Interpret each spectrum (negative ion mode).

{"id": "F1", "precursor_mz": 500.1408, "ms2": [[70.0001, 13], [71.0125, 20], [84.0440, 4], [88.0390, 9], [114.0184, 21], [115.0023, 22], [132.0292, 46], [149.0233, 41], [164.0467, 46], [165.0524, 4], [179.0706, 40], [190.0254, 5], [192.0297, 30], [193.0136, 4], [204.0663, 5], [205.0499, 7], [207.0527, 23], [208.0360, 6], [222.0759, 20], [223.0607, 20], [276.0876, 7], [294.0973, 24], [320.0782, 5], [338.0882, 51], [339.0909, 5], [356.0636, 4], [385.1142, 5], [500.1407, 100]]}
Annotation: Neutral losses: C6H10O5 to 338.0882, C6H12O6 to 320.0782. Formula: undetermined. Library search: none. Collision energy 27.5.

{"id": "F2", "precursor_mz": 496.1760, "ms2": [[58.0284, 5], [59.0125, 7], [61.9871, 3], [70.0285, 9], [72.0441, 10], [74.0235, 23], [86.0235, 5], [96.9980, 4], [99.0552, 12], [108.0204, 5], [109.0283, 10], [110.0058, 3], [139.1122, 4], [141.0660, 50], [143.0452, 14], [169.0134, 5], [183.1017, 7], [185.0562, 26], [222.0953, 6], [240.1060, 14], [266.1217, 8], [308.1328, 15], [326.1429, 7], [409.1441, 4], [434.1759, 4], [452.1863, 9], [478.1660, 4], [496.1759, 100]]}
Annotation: Neutral losses: CO2 to 452.1863. Small ions: 108.0204 C4H2N3O-. Formula: undetermined. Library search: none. Collision energy 27.5.

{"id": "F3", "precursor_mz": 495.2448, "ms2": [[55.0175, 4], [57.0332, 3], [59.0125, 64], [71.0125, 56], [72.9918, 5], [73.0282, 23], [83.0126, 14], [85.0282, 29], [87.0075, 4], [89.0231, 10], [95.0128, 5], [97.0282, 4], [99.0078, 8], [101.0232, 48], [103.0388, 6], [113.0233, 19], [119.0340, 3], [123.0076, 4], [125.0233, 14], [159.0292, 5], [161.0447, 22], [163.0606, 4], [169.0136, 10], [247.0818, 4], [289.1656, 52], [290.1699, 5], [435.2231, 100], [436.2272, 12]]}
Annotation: Tentative composition C22H39O12-. The call may need more than this one scan. Collision energy 27.5.

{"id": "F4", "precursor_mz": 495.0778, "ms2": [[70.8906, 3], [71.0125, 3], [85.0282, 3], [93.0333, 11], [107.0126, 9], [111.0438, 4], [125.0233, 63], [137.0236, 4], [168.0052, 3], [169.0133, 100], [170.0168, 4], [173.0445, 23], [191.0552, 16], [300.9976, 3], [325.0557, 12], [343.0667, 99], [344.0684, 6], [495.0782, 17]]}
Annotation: Candidate ion formulas, none certain: C16H24N4O8PS2- (98% of fragment height). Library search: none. Collision energy 27.5.

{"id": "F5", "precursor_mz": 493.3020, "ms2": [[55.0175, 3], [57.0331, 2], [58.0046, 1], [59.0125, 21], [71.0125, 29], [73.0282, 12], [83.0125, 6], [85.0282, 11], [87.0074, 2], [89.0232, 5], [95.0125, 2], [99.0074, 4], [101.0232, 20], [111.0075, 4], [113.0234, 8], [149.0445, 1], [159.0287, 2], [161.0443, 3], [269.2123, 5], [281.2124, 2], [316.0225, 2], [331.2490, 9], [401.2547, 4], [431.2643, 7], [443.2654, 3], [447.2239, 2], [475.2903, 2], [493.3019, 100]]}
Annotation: Neutral losses: C6H10O5 to 331.2490. Candidate ion formulas, none certain: C25H41N4O6- (95% of fragment height). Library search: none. Collision energy 27.5.

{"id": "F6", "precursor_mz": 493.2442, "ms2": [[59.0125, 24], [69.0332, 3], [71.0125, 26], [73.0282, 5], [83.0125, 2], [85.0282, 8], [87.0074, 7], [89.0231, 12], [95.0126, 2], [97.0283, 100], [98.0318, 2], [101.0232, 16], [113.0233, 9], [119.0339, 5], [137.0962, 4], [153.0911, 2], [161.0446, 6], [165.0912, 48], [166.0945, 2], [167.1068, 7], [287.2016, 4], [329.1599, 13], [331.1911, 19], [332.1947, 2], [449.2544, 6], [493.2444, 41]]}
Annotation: Neutral losses: C6H10O5 to 331.1911. Formula: undetermined. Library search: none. Collision energy 27.5.

{"id": "F7", "precursor_mz": 492.2732, "ms2": [[59.0125, 2], [78.9577, 12], [140.0109, 3], [195.1383, 16, "C12H19O2-"], [214.0478, 5, "C5H13NO6P-"], [277.2171, 14, "C18H29O2-"], [295.2277, 100, "C18H31O3-"], [296.2314, 10], [492.2731, 25, "C23H43NO8P- precursor"]]}
Annotation: A weak lead: LPE 18:2;O, C23H44NO8P, [M-H]-. Collision energy 27.5.

{"id": "F8", "precursor_mz": 491.1923, "ms2": [[59.0125, 32], [71.0125, 26], [85.0282, 6], [89.0231, 18], [109.0283, 16], [123.0439, 4], [159.0441, 7], [172.0522, 5], [173.0600, 7, "C11H9O2-"], [187.0755, 6, "C12H11O2-"], [189.0549, 4, "C11H9O3-"], [241.0499, 10, "C14H9O4-"], [255.0661, 6, "C15H11O4-"], [281.0818, 6, "C17H13O4-"], [283.0989, 3], [295.0976, 9, "C18H15O4-"], [296.1042, 4], [299.0922, 7, "C17H15O5-"], [311.0931, 9, "C18H15O5-"], [313.1080, 13, "C18H17O5-"], [326.1156, 10], [329.1030, 5, "C18H17O6-"], [341.1392, 15, "C20H21O5-"], [344.1262, 36, "C19H20O6-•"], [345.1302, 5], [359.1499, 100, "C20H23O6-"], [360.1535, 12], [491.1922, 79, "C25H31O10- precursor"]]}
Annotation: [M-H]- of C25H32O10; a weak lead is Schizandriside, COc1cc(C2c3cc(O)c(OC)cc3CC(CO)C2COC2OCC(O)C(O)C2O)ccc1O or something close to it. Class: Lignan glycosides. Collision energy 27.5.
Ranked candidates for C25H32O10 [M-H]-: 20% Schizandriside, COc1cc(C2c3cc(O)c(OC)cc3CC(CO)C2COC2OCC(O)C(O)C2O)ccc1O | 6% Isolariciresinol 9'-O-arabinofuranoside, COc1cc(C2c3cc(O)c(OC)cc3CC(CO)C2COC2OC(CO)C(O)C2O)ccc1O | 74% something else

{"id": "F9", "precursor_mz": 491.1194, "ms2": [[91.0177, 3], [108.0204, 2], [119.0127, 5], [131.0128, 4], [147.0078, 21], [148.0159, 5], [159.0080, 5], [175.0029, 20], [176.0106, 22], [177.0180, 2], [179.0338, 4], [190.0266, 3], [190.9979, 2], [191.0343, 7, "C10H7O4-"], [192.0056, 3], [202.9979, 30], [204.0015, 3], [207.0289, 4], [221.0086, 7], [235.0243, 23, "C11H7O6-"], [246.9880, 30], [279.0145, 100, "C12H7O8-"], [280.0175, 6], [491.1194, 5, "C23H23O12- precursor"]]}
Annotation: C23H23O12-; most likely C23H24O12 as [M-H]-. No structure assigned. Collision energy 27.5.

{"id": "F10", "precursor_mz": 490.0985, "ms2": [[59.0125, 20], [71.0124, 17], [88.0392, 16], [107.0127, 26], [109.0283, 36], [121.0283, 16], [125.0235, 24, "C6H5O3-"], [134.0240, 26, "C7H4NO2-"], [137.0233, 32], [149.0236, 43, "C8H5O3-"], [151.0027, 92], [163.0031, 21], [169.0134, 26, "C7H5O5-"], [177.0182, 26], [178.9974, 35], [271.0248, 38], [273.0398, 25, "C14H9O6-"], [285.0394, 46], [299.0196, 41], [300.0255, 27], [301.0349, 54, "C15H9O7-"], [317.0297, 16, "C15H9O8-"], [340.0457, 42, "C17H10NO7-"], [358.0564, 100, "C17H12NO8-"], [432.0692, 24, "C20H16O11-•"], [433.0766, 16, "C20H17O11-"], [472.0896, 23, "C22H18NO11-"], [490.0993, 72, "C22H20NO12- precursor"]]}
Annotation: Tentative composition C22H20NO12-. Collision energy 27.5.

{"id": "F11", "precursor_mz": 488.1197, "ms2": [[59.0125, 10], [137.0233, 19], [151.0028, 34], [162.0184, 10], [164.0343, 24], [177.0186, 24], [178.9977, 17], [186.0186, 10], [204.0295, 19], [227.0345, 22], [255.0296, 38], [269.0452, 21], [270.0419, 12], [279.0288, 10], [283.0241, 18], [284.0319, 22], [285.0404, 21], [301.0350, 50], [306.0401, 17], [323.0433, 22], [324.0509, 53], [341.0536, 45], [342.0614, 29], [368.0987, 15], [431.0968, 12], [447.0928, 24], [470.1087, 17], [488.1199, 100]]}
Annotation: Neutral losses: H2O to 470.1087, C6H10O4 to 342.0614, C8H13NO5 to 285.0404. Formula: undetermined. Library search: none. Collision energy 27.5.

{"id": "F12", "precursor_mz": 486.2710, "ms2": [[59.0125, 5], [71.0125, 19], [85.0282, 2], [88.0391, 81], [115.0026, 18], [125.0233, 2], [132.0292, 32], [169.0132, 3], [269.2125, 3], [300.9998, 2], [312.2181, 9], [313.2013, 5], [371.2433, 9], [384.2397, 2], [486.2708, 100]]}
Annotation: Tentative composition C24H40NO9-. Collision energy 27.5.

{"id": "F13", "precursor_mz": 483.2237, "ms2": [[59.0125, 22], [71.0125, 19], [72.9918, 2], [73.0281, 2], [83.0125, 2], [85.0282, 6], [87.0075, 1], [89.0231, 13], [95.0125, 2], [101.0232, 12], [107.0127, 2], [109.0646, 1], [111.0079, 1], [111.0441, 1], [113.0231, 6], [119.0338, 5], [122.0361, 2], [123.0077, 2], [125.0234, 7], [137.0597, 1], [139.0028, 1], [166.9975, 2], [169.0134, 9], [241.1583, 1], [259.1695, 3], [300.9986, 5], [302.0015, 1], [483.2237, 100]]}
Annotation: Small ions: 122.0361 C5H4N3O-. Candidate ion formulas, none certain: C25H31N4O6- (92% of fragment height). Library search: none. Collision energy 27.5.

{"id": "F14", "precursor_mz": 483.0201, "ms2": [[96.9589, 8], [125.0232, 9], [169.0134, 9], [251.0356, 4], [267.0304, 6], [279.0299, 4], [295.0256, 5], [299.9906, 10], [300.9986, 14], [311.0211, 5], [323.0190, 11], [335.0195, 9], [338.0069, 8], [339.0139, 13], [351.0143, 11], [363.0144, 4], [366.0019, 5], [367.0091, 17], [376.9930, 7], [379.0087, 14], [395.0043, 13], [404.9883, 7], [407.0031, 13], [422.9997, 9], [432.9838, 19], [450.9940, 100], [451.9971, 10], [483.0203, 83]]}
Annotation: [M-H]- of C22H12O13; a weak lead is COC(=O)c1cc(O)c(O)c(O)c1-c1c(O)c(O)c2oc(=O)c3cc(O)c(O)c4oc(=O)c1c2c43 or something close to it. Class: Tannins. Collision energy 27.5.

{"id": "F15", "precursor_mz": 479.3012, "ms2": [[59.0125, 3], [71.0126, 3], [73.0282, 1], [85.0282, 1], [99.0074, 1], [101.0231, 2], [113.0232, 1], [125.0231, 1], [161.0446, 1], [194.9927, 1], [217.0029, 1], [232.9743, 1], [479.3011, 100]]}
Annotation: C27H43O7-; most likely C27H44O7 as [M-H]-. No structure assigned. Collision energy 27.5.
